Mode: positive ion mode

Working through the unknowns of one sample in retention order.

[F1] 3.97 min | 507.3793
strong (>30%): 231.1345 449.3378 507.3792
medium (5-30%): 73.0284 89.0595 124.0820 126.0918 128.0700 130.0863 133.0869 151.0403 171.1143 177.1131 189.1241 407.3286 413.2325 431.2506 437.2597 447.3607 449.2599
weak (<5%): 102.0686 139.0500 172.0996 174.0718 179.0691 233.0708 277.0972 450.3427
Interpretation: Mass differences fit C2H4O2 to 447.3607. Small ions: 139.0500 C6H7N2O2+, 133.0869 C6H13O3+, 89.0595 C4H9O2+, 73.0284 C3H5O2+. No formula scored well. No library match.

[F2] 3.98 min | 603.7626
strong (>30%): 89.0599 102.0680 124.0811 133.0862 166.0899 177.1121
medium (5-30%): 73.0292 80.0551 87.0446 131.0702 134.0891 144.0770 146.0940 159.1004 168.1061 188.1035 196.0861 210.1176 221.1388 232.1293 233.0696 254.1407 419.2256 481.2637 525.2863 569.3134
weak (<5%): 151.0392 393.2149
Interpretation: Small ions: 89.0599 C4H9O2+, 87.0446 C4H7O2+, 73.0292 C3H5O2+. No formula scored well. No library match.

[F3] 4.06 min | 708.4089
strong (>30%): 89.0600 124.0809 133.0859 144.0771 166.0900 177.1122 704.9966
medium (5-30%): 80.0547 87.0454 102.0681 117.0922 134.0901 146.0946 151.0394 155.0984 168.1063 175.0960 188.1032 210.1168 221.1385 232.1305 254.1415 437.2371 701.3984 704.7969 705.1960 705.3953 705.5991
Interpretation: Small ions: 117.0922 C6H13O2+, 89.0600 C4H9O2+, 87.0454 C4H7O2+. No formula scored well. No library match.
